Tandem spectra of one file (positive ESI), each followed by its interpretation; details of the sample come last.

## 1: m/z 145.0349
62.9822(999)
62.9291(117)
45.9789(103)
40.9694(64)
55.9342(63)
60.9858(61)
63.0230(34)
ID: Likely inorganic or metal-containing ion. RT 355 s.

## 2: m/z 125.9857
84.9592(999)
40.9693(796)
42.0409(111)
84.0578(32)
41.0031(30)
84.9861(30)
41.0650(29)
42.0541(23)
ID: Likely inorganic or metal-containing ion. RT 356 s.

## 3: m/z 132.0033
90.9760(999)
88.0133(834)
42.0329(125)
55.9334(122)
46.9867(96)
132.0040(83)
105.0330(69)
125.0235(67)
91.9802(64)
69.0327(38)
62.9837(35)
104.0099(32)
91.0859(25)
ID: Likely inorganic or metal-containing ion. A better scan would help confirm this. RT 356 s.

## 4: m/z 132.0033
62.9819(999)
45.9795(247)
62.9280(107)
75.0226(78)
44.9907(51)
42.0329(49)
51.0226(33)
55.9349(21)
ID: Likely inorganic or metal-containing ion. RT 356 s.

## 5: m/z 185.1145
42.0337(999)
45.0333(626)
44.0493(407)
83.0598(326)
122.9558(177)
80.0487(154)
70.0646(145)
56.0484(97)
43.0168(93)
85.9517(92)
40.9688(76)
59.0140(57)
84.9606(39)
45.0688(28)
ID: Likely inorganic or metal-containing ion. A better scan would help confirm this. RT 356 s.

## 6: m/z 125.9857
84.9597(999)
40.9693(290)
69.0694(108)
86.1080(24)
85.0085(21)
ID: Likely inorganic or metal-containing ion. RT 357 s.

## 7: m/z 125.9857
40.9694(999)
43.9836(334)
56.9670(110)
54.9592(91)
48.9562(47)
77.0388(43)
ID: Likely inorganic or metal-containing ion. RT 357 s.

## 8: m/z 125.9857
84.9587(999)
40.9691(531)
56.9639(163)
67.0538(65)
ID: Likely inorganic or metal-containing ion. RT 358 s.

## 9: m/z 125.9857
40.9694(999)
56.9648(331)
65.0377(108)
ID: Likely inorganic or metal-containing ion. RT 358 s.

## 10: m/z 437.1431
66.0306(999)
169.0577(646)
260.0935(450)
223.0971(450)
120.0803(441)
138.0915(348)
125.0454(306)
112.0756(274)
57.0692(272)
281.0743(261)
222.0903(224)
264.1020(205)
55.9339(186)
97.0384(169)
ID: Fragments with one fitting formula: 138.0915 C8H12NO+, 120.0803 C8H10N+, 112.0756 C6H10NO+, 57.0692 C4H9+. Often a marker: 120.0803 (phenylalanine immonium); isomers are possible. No formula scored well. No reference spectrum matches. RT 359 s.

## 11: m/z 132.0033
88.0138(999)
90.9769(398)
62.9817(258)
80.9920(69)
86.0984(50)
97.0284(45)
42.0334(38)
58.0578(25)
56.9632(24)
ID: Likely inorganic or metal-containing ion. A better scan would help confirm this. RT 359 s.

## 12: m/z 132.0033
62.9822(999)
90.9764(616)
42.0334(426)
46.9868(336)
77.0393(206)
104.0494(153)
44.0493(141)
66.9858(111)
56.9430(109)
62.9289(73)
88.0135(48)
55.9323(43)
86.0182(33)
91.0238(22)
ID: Likely inorganic or metal-containing ion. RT 359 s.

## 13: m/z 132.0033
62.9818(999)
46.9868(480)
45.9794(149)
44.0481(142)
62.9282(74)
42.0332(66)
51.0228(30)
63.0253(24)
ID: Likely inorganic or metal-containing ion. RT 359 s.

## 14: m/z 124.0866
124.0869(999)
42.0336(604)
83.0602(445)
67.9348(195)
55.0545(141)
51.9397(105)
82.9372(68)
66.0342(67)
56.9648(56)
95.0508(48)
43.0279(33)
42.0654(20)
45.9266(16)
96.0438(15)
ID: Composition C6H10N3+; not identified further. A better scan would help confirm this. RT 360 s.
Annotated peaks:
42.0336 C2H4N+ (C4H6N2 lost)
55.0545 C4H7+ (C2H3N3 lost)
66.0342 C4H4N+ (C2H6N2 lost)
83.0602 C4H7N2+ (C2H3N lost)
124.0869 C6H10N3+ precursor

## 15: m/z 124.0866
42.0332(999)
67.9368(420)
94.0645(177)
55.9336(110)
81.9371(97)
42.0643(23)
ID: C6H10N3+; most likely C6H9N3 as [M+H]+. No structure assigned. RT 360 s.
Possible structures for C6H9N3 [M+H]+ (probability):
2,4,6-trimethyl-1,3,5-triazine, Cc1nc(C)nc(C)n1, p=18%
2,5-dimethylpyrimidin-4-amine, Cc1ncc(C)c(N)n1, p=7%
3,3'-Iminobispropanenitrile, N#CCCNCCC#N, p=6%
none of these, p=69%
Annotated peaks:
42.0332 C2H4N+ (C4H6N2 lost)

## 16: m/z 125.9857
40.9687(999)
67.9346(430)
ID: Likely inorganic or metal-containing ion. RT 361 s.

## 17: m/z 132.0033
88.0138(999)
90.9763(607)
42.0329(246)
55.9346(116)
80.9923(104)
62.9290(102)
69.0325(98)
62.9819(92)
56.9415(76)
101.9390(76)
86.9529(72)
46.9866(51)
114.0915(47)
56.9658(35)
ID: Likely inorganic or metal-containing ion. A better scan would help confirm this. RT 361 s.

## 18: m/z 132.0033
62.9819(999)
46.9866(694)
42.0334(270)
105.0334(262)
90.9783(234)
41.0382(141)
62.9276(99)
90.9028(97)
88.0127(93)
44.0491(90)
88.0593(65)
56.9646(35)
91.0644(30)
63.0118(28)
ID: Likely inorganic or metal-containing ion. RT 361 s.

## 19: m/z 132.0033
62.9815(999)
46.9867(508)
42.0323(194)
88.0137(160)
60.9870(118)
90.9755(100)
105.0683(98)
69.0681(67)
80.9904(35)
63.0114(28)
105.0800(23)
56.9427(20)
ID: Likely inorganic or metal-containing ion. RT 362 s.

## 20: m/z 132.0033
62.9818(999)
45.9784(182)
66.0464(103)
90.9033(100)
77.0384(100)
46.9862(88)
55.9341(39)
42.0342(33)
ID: Likely inorganic or metal-containing ion. RT 362 s.

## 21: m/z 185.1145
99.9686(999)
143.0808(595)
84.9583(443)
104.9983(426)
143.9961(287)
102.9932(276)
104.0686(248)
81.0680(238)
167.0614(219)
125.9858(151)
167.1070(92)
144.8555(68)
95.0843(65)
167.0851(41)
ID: Likely inorganic or metal-containing ion. A better scan would help confirm this. RT 363 s.

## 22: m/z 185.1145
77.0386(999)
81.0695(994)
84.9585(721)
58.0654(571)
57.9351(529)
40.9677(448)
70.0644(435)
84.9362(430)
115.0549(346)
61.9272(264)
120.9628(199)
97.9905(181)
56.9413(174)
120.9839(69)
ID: Likely inorganic or metal-containing ion. A better scan would help confirm this. RT 363 s.

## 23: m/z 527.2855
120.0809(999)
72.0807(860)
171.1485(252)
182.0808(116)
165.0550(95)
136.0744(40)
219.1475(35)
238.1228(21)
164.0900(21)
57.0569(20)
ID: Tentatively Val-Phe-Val-Tyr, CC(C)C(N)C(=O)NC(Cc1ccccc1)C(=O)NC(C(=O)NC(Cc1ccc(O)cc1)C(=O)O)C(C)C or a related isomer (C28H38N4O6, [M+H]+). RT 364 s.
Possible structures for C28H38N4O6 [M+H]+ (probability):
Bilaid B, CC(C)C(NC(=O)C(N)Cc1ccccc1)C(=O)NC(C(=O)NC(Cc1ccc(O)cc1)C(=O)O)C(C)C, p=30%
Val-Phe-Val-Tyr, CC(C)C(N)C(=O)NC(Cc1ccccc1)C(=O)NC(C(=O)NC(Cc1ccc(O)cc1)C(=O)O)C(C)C, p=10%
none of these, p=60%
Annotated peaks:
72.0807 C4H10N+
120.0809 C8H10N+
165.0550 C9H9O3+
171.1485 C9H19N2O+
182.0808 C9H12NO3+

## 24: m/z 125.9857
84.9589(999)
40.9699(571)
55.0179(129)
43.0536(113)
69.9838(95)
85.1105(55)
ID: Likely inorganic or metal-containing ion. RT 364 s.

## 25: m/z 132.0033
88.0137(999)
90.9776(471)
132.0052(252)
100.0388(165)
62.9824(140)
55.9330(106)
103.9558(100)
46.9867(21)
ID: Likely inorganic or metal-containing ion. A better scan would help confirm this. RT 364 s.

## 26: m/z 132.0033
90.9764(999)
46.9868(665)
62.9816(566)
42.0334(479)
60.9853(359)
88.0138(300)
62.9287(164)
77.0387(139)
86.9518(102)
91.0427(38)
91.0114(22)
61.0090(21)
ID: Likely inorganic or metal-containing ion. RT 364 s.

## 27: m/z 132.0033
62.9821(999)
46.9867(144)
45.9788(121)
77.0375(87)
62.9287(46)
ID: Likely inorganic or metal-containing ion. RT 364 s.

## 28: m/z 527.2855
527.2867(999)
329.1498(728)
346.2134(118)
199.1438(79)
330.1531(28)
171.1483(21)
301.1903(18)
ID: C28H39N4O6+; most likely C28H38N4O6 as [M+H]+. No structure assigned. A better scan would help confirm this. RT 365 s.
Possible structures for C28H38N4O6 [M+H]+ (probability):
CC(C)C(N)C(=O)NC(Cc1ccc(O)cc1)C(=O)NC(Cc1ccccc1)C(=O)NC(C(=O)O)C(C)C (in silico), p=18%
none of these, p=82%
Annotated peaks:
199.1438 C10H19N2O2+
329.1498 C18H21N2O4+
527.2867 C28H39N4O6+ precursor

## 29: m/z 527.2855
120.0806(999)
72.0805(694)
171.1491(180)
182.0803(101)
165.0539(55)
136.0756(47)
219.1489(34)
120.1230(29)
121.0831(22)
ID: Tentatively Val-Phe-Val-Tyr, CC(C)C(N)C(=O)NC(Cc1ccccc1)C(=O)NC(C(=O)NC(Cc1ccc(O)cc1)C(=O)O)C(C)C or a related isomer (C28H38N4O6, [M+H]+). RT 365 s.
Possible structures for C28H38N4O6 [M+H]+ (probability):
Bilaid B, CC(C)C(NC(=O)C(N)Cc1ccccc1)C(=O)NC(C(=O)NC(Cc1ccc(O)cc1)C(=O)O)C(C)C, p=30%
Val-Phe-Val-Tyr, CC(C)C(N)C(=O)NC(Cc1ccccc1)C(=O)NC(C(=O)NC(Cc1ccc(O)cc1)C(=O)O)C(C)C, p=10%
none of these, p=60%
Annotated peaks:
72.0805 C4H10N+
120.0806 C8H10N+
136.0756 C8H10NO+
165.0539 C9H9O3+
171.1491 C9H19N2O+
182.0803 C9H12NO3+

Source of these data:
Organism: Aspergillus section Flavi
MS platform: Agilent Quadrupole Time-of-Flight LC/MS
Study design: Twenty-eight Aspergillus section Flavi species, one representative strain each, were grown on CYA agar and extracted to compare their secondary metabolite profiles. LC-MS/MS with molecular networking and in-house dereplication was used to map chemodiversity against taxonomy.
Time: 7 days
Extract: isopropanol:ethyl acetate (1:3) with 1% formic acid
Material: agar culture plugs
Medium: Czapek yeast agar (CYA)
Data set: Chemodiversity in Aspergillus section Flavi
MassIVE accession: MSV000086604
